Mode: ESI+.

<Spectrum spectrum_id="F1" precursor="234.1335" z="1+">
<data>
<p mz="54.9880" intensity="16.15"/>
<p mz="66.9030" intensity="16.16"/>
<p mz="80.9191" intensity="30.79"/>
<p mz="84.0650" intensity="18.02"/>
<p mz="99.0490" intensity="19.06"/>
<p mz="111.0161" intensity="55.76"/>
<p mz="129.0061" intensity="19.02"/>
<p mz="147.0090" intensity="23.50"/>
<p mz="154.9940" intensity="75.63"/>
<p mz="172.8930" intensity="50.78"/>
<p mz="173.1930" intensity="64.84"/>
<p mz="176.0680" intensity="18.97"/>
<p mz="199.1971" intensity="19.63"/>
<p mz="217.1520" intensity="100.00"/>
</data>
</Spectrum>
Ion formula probably C10H20NO5+. Some main peaks are unassigned, so the spectrum may be mixed. Eluted at 364 s.

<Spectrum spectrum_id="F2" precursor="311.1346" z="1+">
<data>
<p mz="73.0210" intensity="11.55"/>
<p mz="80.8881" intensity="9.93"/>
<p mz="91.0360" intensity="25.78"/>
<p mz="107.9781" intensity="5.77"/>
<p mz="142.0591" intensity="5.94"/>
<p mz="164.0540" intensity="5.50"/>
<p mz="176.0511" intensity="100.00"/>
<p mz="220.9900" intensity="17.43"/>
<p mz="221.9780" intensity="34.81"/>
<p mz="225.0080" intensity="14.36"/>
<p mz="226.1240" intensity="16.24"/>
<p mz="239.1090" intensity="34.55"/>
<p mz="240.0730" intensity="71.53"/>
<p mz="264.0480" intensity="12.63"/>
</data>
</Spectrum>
Likely siloxane background ion. A better scan would help confirm this. (p = 0.93). Eluted at 365 s.

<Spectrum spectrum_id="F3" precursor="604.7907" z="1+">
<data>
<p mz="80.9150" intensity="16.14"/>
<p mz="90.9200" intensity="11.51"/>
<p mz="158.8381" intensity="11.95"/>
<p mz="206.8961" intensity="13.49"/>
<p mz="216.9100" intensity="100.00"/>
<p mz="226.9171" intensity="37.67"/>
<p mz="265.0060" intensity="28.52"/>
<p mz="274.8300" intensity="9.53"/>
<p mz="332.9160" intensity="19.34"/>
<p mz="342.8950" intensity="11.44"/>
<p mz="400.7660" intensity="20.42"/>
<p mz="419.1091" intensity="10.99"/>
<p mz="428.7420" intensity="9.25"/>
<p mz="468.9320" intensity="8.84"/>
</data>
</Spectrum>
Likely inorganic or metal-containing ion. (p = 0.65). Eluted at 365 s.

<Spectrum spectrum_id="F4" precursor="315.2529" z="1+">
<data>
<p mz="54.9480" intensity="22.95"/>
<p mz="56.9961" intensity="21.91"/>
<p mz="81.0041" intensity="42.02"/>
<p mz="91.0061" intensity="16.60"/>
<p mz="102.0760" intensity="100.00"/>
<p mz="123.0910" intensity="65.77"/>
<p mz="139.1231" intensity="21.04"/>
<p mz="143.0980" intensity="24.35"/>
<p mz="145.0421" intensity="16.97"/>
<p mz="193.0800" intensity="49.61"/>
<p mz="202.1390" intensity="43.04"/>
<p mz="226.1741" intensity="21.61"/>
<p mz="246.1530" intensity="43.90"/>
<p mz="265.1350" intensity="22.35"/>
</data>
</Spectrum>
Formula: undetermined. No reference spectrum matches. Eluted at 364 s.

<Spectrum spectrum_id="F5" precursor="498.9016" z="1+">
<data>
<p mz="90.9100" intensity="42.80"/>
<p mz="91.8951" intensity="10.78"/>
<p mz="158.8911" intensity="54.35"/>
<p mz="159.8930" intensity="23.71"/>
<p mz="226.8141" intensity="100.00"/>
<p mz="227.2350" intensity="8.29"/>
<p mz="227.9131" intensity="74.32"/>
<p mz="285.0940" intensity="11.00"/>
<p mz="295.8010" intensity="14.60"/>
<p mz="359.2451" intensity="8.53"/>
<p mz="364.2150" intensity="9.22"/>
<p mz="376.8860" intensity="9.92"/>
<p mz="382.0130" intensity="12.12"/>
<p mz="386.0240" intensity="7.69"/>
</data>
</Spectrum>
Likely inorganic or metal-containing ion. (p = 0.65). Eluted at 365 s.

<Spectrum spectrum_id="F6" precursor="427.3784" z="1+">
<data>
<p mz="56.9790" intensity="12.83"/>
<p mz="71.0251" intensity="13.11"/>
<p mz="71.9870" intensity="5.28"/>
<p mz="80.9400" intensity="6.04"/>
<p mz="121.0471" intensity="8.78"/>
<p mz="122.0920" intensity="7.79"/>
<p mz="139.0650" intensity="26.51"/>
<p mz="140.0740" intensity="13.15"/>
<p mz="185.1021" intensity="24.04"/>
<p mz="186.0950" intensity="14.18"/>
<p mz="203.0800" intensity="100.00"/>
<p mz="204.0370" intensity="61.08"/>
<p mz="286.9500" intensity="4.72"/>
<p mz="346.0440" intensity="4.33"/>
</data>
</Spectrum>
The ion is C26H51O4+. A better scan would help confirm this. Some main peaks are unassigned, so the spectrum may be mixed. Eluted at 364 s.

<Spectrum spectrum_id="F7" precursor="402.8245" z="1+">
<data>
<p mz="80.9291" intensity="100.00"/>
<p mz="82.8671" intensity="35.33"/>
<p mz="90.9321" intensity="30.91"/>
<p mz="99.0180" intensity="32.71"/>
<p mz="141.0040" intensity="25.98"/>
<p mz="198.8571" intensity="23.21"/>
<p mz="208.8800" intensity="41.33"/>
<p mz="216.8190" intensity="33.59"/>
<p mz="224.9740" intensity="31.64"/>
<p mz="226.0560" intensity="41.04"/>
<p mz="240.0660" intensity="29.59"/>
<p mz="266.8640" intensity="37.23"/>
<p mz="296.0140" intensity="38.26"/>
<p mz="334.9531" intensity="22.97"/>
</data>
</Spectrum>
Likely inorganic or metal-containing ion. (p = 0.65). Eluted at 364 s.

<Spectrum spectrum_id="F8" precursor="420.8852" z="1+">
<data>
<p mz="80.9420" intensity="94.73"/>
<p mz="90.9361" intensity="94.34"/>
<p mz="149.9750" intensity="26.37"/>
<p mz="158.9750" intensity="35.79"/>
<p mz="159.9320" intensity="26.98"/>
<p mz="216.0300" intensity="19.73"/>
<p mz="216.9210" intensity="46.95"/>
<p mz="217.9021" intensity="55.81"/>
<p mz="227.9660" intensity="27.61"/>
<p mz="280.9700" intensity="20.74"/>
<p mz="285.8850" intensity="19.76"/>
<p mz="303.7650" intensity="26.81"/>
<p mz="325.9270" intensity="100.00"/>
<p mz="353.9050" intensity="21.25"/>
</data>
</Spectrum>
Likely inorganic or metal-containing ion. (p = 0.65). Eluted at 365 s.

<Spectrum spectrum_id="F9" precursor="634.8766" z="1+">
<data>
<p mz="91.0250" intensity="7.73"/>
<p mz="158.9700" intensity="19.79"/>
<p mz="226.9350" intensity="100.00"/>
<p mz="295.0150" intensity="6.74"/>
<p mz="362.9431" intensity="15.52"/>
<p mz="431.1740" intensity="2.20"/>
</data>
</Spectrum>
Likely inorganic or metal-containing ion. (p = 0.65). Eluted at 363 s.

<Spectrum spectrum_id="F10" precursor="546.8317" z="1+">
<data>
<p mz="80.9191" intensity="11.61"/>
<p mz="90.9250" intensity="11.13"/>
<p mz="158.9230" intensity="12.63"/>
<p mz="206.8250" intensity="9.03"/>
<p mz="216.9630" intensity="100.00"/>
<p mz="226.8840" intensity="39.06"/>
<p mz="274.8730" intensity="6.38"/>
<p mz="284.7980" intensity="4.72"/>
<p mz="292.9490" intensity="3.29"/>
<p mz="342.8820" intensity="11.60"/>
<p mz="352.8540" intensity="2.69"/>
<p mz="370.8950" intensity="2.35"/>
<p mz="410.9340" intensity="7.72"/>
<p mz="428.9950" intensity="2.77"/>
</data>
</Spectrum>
Likely inorganic or metal-containing ion. (p = 0.65). Eluted at 364 s.

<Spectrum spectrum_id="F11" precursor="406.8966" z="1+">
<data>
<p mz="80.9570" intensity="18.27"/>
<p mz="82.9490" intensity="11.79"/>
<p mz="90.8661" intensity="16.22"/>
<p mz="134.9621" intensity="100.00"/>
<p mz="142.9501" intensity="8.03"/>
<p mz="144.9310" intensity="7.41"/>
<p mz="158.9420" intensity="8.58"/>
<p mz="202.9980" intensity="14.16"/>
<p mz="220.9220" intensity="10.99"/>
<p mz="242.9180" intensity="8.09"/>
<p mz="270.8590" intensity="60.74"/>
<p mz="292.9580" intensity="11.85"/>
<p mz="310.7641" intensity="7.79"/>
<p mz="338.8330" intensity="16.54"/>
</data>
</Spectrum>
Likely inorganic or metal-containing ion. (p = 0.65). Eluted at 365 s.

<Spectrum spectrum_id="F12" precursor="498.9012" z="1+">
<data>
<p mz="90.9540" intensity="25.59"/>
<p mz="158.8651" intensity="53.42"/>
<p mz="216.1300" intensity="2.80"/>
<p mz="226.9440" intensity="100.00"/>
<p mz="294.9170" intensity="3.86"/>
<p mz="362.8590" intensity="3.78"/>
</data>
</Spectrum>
Likely inorganic or metal-containing ion. (p = 0.65). Eluted at 363 s.

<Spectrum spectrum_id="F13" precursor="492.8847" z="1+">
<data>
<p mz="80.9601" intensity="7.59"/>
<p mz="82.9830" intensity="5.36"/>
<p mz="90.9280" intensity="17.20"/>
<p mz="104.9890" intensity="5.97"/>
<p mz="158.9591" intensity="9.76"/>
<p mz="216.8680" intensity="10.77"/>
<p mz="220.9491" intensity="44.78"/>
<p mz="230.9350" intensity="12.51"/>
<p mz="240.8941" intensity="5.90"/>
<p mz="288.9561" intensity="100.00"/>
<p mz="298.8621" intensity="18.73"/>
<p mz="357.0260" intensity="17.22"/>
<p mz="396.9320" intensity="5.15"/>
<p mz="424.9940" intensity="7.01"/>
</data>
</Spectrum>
Likely inorganic or metal-containing ion. (p = 0.65). Eluted at 365 s.

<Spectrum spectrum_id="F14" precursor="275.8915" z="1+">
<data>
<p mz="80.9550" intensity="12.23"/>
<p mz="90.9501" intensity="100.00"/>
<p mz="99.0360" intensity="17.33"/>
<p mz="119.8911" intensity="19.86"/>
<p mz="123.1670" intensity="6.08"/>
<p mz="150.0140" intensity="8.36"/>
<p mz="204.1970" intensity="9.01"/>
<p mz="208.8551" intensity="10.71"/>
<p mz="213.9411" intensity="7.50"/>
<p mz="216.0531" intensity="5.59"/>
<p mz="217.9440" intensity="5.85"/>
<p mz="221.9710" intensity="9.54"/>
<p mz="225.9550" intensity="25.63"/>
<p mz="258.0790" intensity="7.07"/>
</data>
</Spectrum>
Likely inorganic or metal-containing ion. A better scan would help confirm this. (p = 0.78). Eluted at 363 s.

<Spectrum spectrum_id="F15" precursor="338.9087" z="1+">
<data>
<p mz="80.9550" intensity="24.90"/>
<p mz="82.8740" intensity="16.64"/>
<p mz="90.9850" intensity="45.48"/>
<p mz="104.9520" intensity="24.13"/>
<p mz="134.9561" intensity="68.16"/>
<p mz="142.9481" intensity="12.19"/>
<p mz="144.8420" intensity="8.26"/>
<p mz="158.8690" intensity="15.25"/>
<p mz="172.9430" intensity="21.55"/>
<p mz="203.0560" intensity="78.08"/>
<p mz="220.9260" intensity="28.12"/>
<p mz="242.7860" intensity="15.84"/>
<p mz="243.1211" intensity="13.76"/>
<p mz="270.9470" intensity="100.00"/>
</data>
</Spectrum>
Likely inorganic or metal-containing ion. (p = 0.65). Eluted at 364 s.

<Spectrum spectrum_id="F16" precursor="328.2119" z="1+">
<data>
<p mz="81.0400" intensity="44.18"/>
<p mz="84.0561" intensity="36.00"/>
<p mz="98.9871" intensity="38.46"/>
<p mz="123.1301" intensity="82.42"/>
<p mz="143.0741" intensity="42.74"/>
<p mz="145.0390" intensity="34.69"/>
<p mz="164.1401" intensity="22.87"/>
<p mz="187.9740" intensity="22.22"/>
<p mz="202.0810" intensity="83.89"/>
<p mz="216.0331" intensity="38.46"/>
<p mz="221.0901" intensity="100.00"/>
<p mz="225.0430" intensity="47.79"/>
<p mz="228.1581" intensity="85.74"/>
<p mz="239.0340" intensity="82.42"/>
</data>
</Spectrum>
Ion formula probably C17H30NO5+. Some main peaks are unassigned, so the spectrum may be mixed. Eluted at 365 s.

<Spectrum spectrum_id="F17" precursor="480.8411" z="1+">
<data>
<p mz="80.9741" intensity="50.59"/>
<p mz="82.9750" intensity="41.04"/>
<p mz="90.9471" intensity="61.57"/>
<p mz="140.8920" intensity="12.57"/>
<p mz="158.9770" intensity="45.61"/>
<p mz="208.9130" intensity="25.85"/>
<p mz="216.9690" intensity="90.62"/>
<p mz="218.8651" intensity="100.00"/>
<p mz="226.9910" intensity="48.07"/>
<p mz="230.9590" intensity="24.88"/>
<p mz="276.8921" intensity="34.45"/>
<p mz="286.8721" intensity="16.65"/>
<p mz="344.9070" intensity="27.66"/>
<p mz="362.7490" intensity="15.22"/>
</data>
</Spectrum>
Likely inorganic or metal-containing ion. (p = 0.65). Eluted at 364 s.

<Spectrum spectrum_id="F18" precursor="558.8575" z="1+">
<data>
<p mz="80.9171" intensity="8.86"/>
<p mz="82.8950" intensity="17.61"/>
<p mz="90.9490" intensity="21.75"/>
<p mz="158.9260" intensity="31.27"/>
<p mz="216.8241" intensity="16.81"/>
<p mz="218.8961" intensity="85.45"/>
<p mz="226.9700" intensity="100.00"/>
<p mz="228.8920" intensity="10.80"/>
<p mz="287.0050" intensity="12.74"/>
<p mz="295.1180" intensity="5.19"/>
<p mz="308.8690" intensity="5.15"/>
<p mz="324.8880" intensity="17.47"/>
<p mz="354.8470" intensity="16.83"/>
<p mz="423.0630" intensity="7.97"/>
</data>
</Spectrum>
Likely inorganic or metal-containing ion. (p = 0.65). Eluted at 365 s.

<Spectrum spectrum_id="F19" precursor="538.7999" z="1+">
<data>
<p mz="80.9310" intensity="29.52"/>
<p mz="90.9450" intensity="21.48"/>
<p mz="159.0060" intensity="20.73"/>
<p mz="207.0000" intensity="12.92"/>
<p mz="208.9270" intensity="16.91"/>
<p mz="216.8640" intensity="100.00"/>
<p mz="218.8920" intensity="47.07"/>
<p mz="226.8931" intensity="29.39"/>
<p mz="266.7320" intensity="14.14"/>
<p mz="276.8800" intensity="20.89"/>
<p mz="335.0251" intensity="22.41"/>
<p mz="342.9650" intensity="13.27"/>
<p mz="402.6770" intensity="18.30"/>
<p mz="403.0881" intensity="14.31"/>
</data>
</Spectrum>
Likely inorganic or metal-containing ion. (p = 0.65). Eluted at 365 s.

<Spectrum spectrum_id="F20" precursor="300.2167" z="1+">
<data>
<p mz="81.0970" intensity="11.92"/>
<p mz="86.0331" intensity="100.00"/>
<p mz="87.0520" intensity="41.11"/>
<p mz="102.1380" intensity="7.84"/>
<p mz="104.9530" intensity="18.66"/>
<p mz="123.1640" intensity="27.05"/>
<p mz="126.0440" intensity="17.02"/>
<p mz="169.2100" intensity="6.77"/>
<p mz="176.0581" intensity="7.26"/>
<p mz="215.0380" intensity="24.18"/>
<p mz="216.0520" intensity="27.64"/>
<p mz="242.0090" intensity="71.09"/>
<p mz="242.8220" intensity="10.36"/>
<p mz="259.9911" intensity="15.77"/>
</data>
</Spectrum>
Ion formula probably C16H30NO4+. A better scan would help confirm this. Some main peaks are unassigned, so the spectrum may be mixed. Eluted at 363 s.

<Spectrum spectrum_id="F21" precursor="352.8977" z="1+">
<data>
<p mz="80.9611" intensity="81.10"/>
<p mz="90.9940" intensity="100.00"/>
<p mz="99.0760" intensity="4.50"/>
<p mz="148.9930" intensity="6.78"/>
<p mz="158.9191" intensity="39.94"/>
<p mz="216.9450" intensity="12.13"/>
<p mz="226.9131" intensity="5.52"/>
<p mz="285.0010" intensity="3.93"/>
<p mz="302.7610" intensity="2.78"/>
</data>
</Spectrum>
Likely inorganic or metal-containing ion. A better scan would help confirm this. (p = 0.78). Eluted at 364 s.

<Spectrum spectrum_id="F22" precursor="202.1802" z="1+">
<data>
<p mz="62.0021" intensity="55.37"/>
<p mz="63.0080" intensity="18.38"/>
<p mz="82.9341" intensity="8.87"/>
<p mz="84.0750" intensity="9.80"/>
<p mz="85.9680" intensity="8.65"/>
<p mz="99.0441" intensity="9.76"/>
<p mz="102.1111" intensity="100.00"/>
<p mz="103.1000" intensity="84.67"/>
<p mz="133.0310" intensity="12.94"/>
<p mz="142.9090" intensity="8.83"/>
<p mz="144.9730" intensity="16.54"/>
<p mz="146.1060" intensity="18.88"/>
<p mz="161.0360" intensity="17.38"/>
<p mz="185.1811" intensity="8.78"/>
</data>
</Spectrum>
Ion formula probably C11H24NO2+. Some main peaks are unassigned, so the spectrum may be mixed. Eluted at 364 s.

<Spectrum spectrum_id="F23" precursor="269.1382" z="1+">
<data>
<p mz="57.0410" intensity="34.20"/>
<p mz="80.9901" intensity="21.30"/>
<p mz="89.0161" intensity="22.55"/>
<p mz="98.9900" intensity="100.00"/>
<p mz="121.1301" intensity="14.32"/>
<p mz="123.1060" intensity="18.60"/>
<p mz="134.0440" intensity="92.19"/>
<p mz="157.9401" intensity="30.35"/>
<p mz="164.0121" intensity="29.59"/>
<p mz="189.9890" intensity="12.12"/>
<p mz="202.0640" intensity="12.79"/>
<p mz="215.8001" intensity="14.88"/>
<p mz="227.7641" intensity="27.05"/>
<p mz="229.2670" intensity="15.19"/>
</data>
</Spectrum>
Formula: undetermined. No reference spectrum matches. Eluted at 364 s.

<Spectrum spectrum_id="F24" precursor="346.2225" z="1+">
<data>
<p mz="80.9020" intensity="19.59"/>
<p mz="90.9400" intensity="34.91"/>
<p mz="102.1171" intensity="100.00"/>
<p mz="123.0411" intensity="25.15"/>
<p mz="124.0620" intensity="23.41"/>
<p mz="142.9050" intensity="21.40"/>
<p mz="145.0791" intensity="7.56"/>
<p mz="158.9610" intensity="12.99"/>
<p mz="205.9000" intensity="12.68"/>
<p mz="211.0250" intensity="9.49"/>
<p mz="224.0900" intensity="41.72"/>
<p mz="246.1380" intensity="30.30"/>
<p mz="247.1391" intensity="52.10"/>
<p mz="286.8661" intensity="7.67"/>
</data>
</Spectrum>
Ion formula probably C17H32NO6+. This ion alone may not settle the call. Some main peaks are unassigned, so the spectrum may be mixed. Eluted at 365 s.

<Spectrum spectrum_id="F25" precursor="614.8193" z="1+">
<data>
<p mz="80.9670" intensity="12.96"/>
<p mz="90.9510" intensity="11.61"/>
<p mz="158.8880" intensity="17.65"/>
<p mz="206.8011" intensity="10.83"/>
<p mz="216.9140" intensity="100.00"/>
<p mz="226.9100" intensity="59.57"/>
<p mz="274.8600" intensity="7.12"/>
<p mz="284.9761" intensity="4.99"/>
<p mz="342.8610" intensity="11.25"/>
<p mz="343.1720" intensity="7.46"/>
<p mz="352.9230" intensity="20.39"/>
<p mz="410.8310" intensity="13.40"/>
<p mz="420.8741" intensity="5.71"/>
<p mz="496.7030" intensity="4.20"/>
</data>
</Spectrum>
Likely inorganic or metal-containing ion. (p = 0.65). Eluted at 365 s.

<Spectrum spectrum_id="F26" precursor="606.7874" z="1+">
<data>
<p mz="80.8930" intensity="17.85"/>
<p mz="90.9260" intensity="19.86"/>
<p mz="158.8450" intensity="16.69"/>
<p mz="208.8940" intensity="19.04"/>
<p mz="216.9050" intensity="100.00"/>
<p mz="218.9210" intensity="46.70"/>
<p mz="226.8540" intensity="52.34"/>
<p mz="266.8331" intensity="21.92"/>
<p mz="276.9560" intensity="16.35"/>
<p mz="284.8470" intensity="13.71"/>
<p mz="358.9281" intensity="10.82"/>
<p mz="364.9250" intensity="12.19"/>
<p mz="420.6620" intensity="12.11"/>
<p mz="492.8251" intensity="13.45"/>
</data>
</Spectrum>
Likely inorganic or metal-containing ion. (p = 0.65). Eluted at 364 s.

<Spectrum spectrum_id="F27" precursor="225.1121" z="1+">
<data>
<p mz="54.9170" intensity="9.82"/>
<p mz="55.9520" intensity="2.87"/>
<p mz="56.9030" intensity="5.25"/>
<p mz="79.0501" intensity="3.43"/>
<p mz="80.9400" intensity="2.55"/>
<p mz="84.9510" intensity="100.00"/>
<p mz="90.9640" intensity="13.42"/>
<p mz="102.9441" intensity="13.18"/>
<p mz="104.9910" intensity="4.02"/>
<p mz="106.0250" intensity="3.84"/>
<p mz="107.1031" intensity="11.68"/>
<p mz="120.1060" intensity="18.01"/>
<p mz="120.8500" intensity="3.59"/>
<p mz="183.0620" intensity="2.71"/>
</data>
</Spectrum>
The ion is C12H17O4+. A better scan would help confirm this. Some main peaks are unassigned, so the spectrum may be mixed. Eluted at 364 s.

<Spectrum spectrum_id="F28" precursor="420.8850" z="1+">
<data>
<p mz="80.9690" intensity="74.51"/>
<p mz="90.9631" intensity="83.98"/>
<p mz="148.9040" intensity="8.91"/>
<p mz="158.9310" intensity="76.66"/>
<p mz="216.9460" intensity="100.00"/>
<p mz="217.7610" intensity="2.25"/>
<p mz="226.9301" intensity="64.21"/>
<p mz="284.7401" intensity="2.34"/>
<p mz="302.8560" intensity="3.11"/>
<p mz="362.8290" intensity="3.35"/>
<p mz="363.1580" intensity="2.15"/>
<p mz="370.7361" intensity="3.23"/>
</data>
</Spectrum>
Likely inorganic or metal-containing ion. (p = 0.65). Eluted at 363 s.

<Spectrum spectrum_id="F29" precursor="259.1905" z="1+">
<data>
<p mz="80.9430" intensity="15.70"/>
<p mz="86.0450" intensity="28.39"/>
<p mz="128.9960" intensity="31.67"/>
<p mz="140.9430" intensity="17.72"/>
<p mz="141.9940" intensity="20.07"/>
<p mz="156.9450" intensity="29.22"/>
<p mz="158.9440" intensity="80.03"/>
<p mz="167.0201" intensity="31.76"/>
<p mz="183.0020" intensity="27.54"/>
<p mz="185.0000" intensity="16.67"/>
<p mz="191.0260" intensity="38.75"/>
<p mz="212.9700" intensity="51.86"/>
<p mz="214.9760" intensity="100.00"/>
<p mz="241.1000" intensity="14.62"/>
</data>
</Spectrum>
Ion formula probably C14H27O4+. Some main peaks are unassigned, so the spectrum may be mixed. Eluted at 365 s.

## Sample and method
Organism or sample type: Homo sapiens
Mass spectrometer: Orbitrap Eclipse
Material: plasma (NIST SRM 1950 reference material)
Method: MS/MS in quadrupole linear ion trap
Project: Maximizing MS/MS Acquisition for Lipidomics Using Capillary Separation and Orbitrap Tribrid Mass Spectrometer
